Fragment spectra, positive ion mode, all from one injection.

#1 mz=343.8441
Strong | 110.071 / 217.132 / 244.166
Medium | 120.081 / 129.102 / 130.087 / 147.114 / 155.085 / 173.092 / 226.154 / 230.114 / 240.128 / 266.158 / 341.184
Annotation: Fragments with one fitting formula: 120.081 C8H10N+. Often a marker: 120.081 (phenylalanine immonium); isomers are possible. No confident formula. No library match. RT = 3.0 min

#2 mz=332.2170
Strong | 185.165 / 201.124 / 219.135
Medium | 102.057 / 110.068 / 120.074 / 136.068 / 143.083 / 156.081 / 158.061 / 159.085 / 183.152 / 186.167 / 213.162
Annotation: Best ion formula, uncertain: C15H30N3O5+. (p = 0.81). RT = 3.0 min.
Structure candidates for C15H29N3O5 [M+H]+, most likely first: 0.07 Leu-Val-Thr, CC(C)CC(N)C(=O)NC(C(=O)NC(C(=O)O)C(C)O)C(C)C; 0.04 Ile-Ser-Leu, CCC(C)C(N)C(=O)NC(CO)C(=O)NC(CC(C)C)C(=O)O; 0.03 Leu-Thr-Val, CC(C)CC(N)C(=O)NC(C(=O)NC(C(=O)O)C(C)C)C(C)O; 0.86 something else
Fragment ions: 156.081 C11H10N+; 185.165 C10H21N2O+; 201.124 C9H17N2O3+; 219.135 C12H17N3O+•

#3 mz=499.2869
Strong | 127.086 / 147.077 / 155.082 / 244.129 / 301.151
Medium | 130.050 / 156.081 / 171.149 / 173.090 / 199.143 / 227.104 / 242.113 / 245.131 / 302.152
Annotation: Likely formula C22H38N6O7 ([M+H]+, ion C22H39N6O7+). Likely class: Polypeptides. (p = 0.85). RT = 3.0 min.
Structure candidates for C22H38N6O7 [M+H]+, most likely first: 0.17 CC(C)C(N)C(=O)NC(C(=O)NCC(=O)N1CCCC1C(=O)NC(CCC(N)=O)C(=O)O)C(C)C (in silico); 0.83 something else
Fragment ions: 127.086 C6H11N2O+; 130.050 C5H8NO3+; 147.077 C5H11N2O3+; 155.082 C7H11N2O2+; 156.081 C11H10N+; 171.149 C9H19N2O+; 199.143 C10H19N2O2+; 227.104 C11H11N6+; 242.113 C10H16N3O4+; 244.129 C10H18N3O4+

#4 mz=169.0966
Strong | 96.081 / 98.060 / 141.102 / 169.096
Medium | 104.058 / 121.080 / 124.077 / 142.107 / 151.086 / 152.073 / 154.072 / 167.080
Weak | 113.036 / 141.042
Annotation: Likely formula C8H12N2O2 ([M+H]+, ion C8H13N2O2+). This scan alone may not settle the call. (p = 0.91). RT = 3.1 min.
Structure candidates for C8H12N2O2 [M+H]+, most likely first: 0.47 Cyclo(-Ala-Pro), CC1N=C(O)C2CCCN2C1=O; 0.08 3-methyl-6-propan-2-ylidenepiperazine-2,5-dione, CC(C)=C1NC(=O)C(C)NC1=O; 0.03 CC1C(=O)NC(=O)C2CCCN12; 0.42 something else
Fragment ions: 96.081 C6H10N+; 98.060 C5H8NO+; 141.102 C7H13N2O+; 151.086 C8H11N2O+; 169.096 C8H13N2O2+ precursor

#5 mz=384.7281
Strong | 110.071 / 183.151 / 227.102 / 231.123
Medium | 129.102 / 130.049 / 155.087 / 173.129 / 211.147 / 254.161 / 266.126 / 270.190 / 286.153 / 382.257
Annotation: Fragments with one fitting formula: 130.049 C5H8NO3+, 129.102 C6H13N2O+. No confident formula. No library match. RT = 3.1 min

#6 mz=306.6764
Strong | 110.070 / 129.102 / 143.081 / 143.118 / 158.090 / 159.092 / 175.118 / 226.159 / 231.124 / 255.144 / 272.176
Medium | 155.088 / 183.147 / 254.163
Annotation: No confident formula. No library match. RT = 3.1 min

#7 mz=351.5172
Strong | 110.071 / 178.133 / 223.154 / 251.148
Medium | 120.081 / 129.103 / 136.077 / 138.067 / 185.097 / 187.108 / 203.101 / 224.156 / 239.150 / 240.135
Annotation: Fragments with one fitting formula: 120.081 C8H10N+. No confident formula. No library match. RT = 3.2 min

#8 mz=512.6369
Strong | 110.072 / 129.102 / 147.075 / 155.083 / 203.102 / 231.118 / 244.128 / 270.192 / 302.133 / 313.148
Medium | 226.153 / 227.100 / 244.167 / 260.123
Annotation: Fragments with one fitting formula: 147.075 C5H11N2O3+, 129.102 C6H13N2O+. No confident formula. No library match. RT = 3.2 min

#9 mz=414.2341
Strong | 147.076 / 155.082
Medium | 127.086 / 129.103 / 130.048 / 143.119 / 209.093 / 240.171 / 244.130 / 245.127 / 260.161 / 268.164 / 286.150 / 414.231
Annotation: [M+H]+ of C18H31N5O6; a weak lead is CC(C)CC(NC(=O)CNC(=O)C1CCCN1)C(=O)NC(CCC(N)=O)C(=O)O or something close to it. Likely class: Polypeptides. (p = 0.51). RT = 3.2 min.
Structure candidates for C18H31N5O6 [M+H]+, most likely first: 0.19 CC(C)CC(NC(=O)CNC(=O)C1CCCN1)C(=O)NC(CCC(N)=O)C(=O)O; 0.05 CCC(C)C(NC(=O)CNC(=O)C1CCCN1)C(=O)NC(CCC(N)=O)C(=O)O (in silico); 0.76 something else
Fragment ions: 127.086 C6H11N2O+; 129.103 C6H13N2O+; 147.076 C5H11N2O3+; 155.082 C7H11N2O2+; 209.093 C10H13N2O3+; 240.171 C12H22N3O2+; 260.161 C11H22N3O4+; 268.164 C13H22N3O3+; 286.150 C11H20N5O4+; 414.231 C18H32N5O6+ precursor

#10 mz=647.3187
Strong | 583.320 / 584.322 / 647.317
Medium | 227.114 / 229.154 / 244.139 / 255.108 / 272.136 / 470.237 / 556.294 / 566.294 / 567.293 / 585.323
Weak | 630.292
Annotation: Best ion formula, uncertain: C26H47N8O9S+. RT = 3.3 min

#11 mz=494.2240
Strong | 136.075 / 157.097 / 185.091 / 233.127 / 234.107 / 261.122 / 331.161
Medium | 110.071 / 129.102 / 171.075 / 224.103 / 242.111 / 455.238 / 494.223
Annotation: [M+H]+ of C22H31N5O8; a weak lead is CC(NC(=O)CNC(=O)C(CO)NC(=O)C1CCCN1C(=O)C(N)Cc1ccc(O)cc1)C(=O)O or something close to it. (p = 0.69). RT = 3.4 min.
Structure candidates for C22H31N5O8 [M+H]+, most likely first: 0.69 CC(NC(=O)CNC(=O)C(CO)NC(=O)C1CCCN1C(=O)C(N)Cc1ccc(O)cc1)C(=O)O; 0.31 something else
Fragment ions: 110.071 C5H8N3+; 129.102 C6H13N2O+; 136.075 C8H10NO+; 157.097 C7H13N2O2+; 171.075 C5H9N5O2+•; 185.091 C8H13N2O3+; 224.103 C10H14N3O3+; 233.127 C13H17N2O2+; 234.107 C8H16N3O5+; 261.122 C14H17N2O3+; 331.161 C13H23N4O6+; 494.223 C22H32N5O8+ precursor

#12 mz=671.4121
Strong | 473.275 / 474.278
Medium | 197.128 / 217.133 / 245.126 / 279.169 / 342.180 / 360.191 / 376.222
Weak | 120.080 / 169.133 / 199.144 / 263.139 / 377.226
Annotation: [M+H]+ of C35H54N6O7; a weak lead is CC(C)CC(NC(=O)C(Cc1ccccc1)NC(=O)C1CCCN1C(=O)C1CCCN1C(=O)C(NC(=O)C(N)C(C)C)C(C)C)C(=O)O or something close to it. Likely class: Polypeptides. (p = 0.58). RT = 5.1 min.
Structure candidates for C35H54N6O7 [M+H]+, most likely first: 0.58 CC(C)CC(NC(=O)C(Cc1ccccc1)NC(=O)C1CCCN1C(=O)C1CCCN1C(=O)C(NC(=O)C(N)C(C)C)C(C)C)C(=O)O; 0.05 CCC(C)C(NC(=O)C(Cc1ccccc1)NC(=O)C1CCCN1C(=O)C1CCCN1C(=O)C(NC(=O)C(N)C(C)C)C(C)C)C(=O)O (in silico); 0.37 something else
Fragment ions: 120.080 C8H10N+; 169.133 C9H17N2O+; 197.128 C10H17N2O2+; 199.144 C10H19N2O2+; 217.133 C13H17N2O+; 263.139 C14H19N2O3+; 279.169 C15H23N2O3+; 342.180 C19H24N3O3+; 360.191 C19H26N3O4+; 376.222 C20H30N3O4+; 473.275 C25H37N4O5+

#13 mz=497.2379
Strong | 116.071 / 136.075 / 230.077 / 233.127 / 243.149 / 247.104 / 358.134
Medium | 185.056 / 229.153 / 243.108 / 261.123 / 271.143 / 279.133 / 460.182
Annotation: Fragments with one fitting formula: 116.071 C5H10NO2+. No confident formula. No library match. RT = 5.2 min

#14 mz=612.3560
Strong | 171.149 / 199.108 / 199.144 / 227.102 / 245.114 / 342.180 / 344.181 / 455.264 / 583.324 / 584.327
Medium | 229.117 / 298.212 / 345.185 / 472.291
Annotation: No confident formula. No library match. RT = 5.2 min

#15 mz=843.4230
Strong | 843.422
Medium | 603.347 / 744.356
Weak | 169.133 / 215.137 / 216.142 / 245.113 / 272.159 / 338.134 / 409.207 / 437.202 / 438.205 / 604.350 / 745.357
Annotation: Likely formula C38H60N8O12 ([M+Na]+, ion C38H60N8NaO12+). Another ion of the same compound would help confirm this. (p = 0.79). RT = 5.5 min.
Fragment ions: 169.133 C9H17N2O+; 843.422 C38H60N8NaO12+ precursor

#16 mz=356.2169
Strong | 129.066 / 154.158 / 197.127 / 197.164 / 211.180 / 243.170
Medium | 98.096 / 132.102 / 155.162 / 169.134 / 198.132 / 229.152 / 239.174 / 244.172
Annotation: Best ion formula, uncertain: C17H30N3O5+. (p = 0.66). RT = 5.6 min.
Fragment ions: 98.096 C6H12N+; 129.066 C5H9N2O2+; 132.102 C6H14NO2+; 154.158 C10H20N+; 169.134 C9H17N2O+; 197.127 C10H17N2O2+; 197.164 C11H21N2O+; 211.180 C12H23N2O+; 239.174 C13H23N2O2+; 243.170 C12H23N2O3+

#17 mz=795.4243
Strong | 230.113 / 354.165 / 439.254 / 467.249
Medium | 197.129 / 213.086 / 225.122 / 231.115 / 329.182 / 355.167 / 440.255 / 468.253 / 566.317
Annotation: Likely formula C36H58N8O12 ([M+H]+, ion C36H59N8O12+). (p = 0.79). RT = 5.8 min.
Structure candidates for C36H58N8O12 [M+H]+, most likely first: 0.08 CCC(C)C(NC(=O)C(CCC(=O)O)NC(=O)C(CC(C)C)NC(=O)C1CCC(=O)N1)C(=O)NC(C(=O)N1CCCC1C(=O)NC(CC(N)=O)C(=O)O)C(C)C (in silico); 0.03 CCC(C)C(NC(=O)C1CCC(=O)N1)C(=O)NC(CCC(=O)O)C(=O)NC(C(=O)NC(C(=O)N1CCCC1C(=O)NC(CC(N)=O)C(=O)O)C(C)C)C(C)CC (in silico); 0.89 something else
Fragment ions: 197.129 C10H17N2O2+; 213.086 C9H13N2O4+; 230.113 C9H16N3O4+

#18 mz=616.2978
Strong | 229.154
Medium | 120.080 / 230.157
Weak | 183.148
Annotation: Best ion formula, uncertain: C30H42N5O9+. (p = 0.82). RT = 5.9 min.
Fragment ions: 120.080 C8H10N+; 183.148 C10H19N2O+; 229.154 C11H21N2O3+

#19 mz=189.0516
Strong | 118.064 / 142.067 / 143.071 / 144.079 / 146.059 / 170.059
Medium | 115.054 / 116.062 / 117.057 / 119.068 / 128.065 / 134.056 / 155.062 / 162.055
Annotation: No confident formula. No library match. RT = 5.9 min

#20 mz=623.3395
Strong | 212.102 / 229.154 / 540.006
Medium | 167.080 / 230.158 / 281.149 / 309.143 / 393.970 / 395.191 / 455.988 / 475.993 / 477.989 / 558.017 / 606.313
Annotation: Best ion formula, uncertain: C29H47N6O9+. (p = 0.65). RT = 5.9 min.
Fragment ions: 167.080 C8H11N2O2+; 212.102 C9H14N3O3+; 229.154 C11H21N2O3+; 309.143 C15H21N2O5+; 395.191 C18H27N4O6+; 606.313 C29H44N5O9+

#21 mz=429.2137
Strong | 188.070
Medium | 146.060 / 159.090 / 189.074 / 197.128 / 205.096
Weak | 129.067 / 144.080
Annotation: Likely formula C22H28N4O5 ([M+H]+, ion C22H29N4O5+). (p = 0.86). RT = 6.0 min.
Fragment ions: 144.080 C10H10N+; 146.060 C9H8NO+; 159.090 C10H11N2+; 188.070 C11H10NO2+; 197.128 C10H17N2O2+; 205.096 C11H13N2O2+

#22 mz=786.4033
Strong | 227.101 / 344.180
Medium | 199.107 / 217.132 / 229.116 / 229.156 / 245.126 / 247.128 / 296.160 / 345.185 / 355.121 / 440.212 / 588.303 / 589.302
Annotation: Likely formula C38H55N7O11 ([M+H]+, ion C38H56N7O11+). (p = 0.80). RT = 6.0 min.
Fragment ions: 199.107 C9H15N2O3+; 227.101 C10H15N2O4+; 229.156 C14H19N3+•; 247.128 C10H19N2O5+

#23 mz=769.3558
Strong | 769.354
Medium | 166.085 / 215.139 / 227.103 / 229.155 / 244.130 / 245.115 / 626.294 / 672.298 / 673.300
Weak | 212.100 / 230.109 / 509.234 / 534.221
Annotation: Best ion formula, uncertain: C39H50N6NaO9+. Another ion of the same compound would help confirm this. (p = 0.58). RT = 6.0 min

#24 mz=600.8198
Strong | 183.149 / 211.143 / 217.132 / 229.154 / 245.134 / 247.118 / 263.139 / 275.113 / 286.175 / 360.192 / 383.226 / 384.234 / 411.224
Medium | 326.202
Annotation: No confident formula. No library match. RT = 6.1 min

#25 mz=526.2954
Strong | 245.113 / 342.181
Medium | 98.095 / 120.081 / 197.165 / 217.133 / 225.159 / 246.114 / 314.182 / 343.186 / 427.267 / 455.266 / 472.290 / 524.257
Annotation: Fragments with one fitting formula: 98.095 C6H12N+. No confident formula. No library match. RT = 6.1 min

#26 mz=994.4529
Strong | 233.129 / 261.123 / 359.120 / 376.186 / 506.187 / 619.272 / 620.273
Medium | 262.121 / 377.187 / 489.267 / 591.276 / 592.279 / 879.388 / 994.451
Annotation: Best ion formula, uncertain: C47H64N9O15+. (p = 0.61). RT = 6.2 min.
Fragment ions: 233.129 C13H17N2O2+; 261.123 C14H17N2O3+; 994.451 C47H64N9O15+ precursor

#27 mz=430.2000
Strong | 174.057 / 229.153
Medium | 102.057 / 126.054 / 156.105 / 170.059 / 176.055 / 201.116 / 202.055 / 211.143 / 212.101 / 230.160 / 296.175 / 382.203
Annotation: Likely formula C19H31N3O6S ([M+H]+, ion C19H32N3O6S+). Likely class: Carboxylic acids and derivatives. (p = 0.70). RT = 6.2 min.
Fragment ions: 126.054 C6H8NO2+; 174.057 C7H12NO2S+; 176.055 C6H10NO5+; 202.055 C11H10N2S+•; 211.143 C11H19N2O2+; 229.153 C11H21N2O3+; 296.175 C18H22N3O+

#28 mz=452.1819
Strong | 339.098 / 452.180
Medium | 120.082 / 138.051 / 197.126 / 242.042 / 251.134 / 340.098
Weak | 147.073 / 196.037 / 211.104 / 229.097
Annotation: Likely formula C19H31N3O6S ([M+Na]+, ion C19H31N3NaO6S+). Likely class: Carboxylic acids and derivatives. This scan alone may not settle the call. (p = 0.87). RT = 6.3 min.
Fragment ions: 197.126 C8H18N2NaO2+; 211.104 C8H16N2NaO3+; 452.180 C19H31N3NaO6S+ precursor

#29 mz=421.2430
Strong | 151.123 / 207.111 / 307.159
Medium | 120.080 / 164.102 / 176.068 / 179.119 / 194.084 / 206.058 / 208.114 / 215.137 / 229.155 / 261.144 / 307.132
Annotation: Likely formula C21H32N4O5 ([M+H]+, ion C21H33N4O5+). Likely class: Carboxylic acids and derivatives. This scan alone may not settle the call. (p = 0.78). RT = 6.4 min.
Fragment ions: 120.080 C8H10N+; 151.123 C9H15N2+; 164.102 C5H14N3O3+; 207.111 C11H15N2O2+; 229.155 C11H21N2O3+; 261.144 C11H21N2O5+; 307.132 C18H17N3O2+•

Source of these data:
Organism: Cutibacterium acnes
Mass spectrometer: maXis
Study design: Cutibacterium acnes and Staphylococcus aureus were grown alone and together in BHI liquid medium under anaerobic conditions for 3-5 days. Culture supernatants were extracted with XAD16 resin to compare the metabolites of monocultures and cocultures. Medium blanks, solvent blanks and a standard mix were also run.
Material: culture supernatant XAD16 extract
Treatment: monoculture
Medium: BHI liquid medium
Method: C18 reversed phase, ESI positive, maXis Q-TOF
Setting: anaerobic culture
Strain: KPA171202
Project: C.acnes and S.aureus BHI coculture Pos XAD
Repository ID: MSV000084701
